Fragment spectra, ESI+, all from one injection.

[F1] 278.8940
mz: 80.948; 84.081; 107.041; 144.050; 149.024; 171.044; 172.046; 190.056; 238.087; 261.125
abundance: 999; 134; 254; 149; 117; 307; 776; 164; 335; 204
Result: Likely inorganic or metal-containing ion. A better scan would help confirm this. Observed at 0.6 min.

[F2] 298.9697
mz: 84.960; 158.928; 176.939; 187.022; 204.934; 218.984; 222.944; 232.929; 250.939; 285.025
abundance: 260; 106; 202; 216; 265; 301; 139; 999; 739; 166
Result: Likely inorganic or metal-containing ion. Observed at 0.8 min.

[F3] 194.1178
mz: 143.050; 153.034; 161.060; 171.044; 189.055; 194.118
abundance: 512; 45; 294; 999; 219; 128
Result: Composition C11H16NO2+; not identified further. A better scan would help confirm this. Some main peaks are unassigned, so the spectrum may be mixed. Observed at 0.7 min.

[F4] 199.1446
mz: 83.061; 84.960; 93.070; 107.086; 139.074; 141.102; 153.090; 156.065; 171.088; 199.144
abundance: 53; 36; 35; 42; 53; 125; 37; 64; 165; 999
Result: Small ions: 141.102 C7H13N2O+, 107.086 C8H11+, 93.070 C7H9+, 83.061 C4H7N2+. No confident formula. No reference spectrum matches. Observed at 1.0 min.

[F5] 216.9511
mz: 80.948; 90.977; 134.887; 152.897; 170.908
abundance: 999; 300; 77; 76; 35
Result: Likely inorganic or metal-containing ion. Observed at 0.6 min.

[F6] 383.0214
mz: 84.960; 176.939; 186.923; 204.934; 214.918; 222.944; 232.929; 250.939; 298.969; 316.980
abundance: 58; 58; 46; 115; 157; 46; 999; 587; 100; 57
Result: Likely inorganic or metal-containing ion. Observed at 0.8 min.

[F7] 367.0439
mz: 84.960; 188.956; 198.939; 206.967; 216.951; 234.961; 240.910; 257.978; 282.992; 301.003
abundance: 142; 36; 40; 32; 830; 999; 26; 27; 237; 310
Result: Likely inorganic or metal-containing ion. Observed at 0.8 min.

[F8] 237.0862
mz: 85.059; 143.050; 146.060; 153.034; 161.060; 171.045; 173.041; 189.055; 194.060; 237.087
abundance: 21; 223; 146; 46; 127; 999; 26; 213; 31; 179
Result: Reads as calcium adduct ion (CaC11H19NS+). Observed at 0.9 min.

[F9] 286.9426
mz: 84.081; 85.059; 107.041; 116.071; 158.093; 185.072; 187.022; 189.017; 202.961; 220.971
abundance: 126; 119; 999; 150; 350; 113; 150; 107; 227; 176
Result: Likely inorganic or metal-containing ion. A better scan would help confirm this. Observed at 0.7 min.

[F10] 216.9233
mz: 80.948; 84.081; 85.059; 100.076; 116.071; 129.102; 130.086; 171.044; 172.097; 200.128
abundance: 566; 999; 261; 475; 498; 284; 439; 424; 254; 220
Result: Reads as salt cluster ion (C2O2ClF3Na3+). A better scan would help confirm this. Observed at 0.7 min.

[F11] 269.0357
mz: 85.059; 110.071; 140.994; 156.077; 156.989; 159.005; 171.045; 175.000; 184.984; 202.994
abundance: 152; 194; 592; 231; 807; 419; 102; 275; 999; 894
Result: Small ions: 110.071 C5H8N3+. Commonly read as 110.071 (histidine immonium), though other structures fit. No confident formula. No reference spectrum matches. Observed at 0.9 min.

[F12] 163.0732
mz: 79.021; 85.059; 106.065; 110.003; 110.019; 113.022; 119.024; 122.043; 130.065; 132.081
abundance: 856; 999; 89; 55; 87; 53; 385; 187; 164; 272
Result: Small ions: 106.065 C7H8N+. No confident formula. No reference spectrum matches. Observed at 0.9 min.

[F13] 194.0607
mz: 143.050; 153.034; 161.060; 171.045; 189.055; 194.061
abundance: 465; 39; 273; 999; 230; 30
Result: Reads as calcium adduct ion (CaC7H12N3O+). Observed at 0.9 min.

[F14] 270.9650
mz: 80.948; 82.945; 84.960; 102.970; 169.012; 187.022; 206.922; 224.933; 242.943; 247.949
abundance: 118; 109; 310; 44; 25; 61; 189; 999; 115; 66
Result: Likely inorganic or metal-containing ion. Observed at 0.6 min.

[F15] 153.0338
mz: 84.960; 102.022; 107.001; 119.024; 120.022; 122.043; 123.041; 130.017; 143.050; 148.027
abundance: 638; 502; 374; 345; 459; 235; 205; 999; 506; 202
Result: No confident formula. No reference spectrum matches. Observed at 0.8 min.

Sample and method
Source given for the study: environmental samples
Acquired on: Q Exactive
Study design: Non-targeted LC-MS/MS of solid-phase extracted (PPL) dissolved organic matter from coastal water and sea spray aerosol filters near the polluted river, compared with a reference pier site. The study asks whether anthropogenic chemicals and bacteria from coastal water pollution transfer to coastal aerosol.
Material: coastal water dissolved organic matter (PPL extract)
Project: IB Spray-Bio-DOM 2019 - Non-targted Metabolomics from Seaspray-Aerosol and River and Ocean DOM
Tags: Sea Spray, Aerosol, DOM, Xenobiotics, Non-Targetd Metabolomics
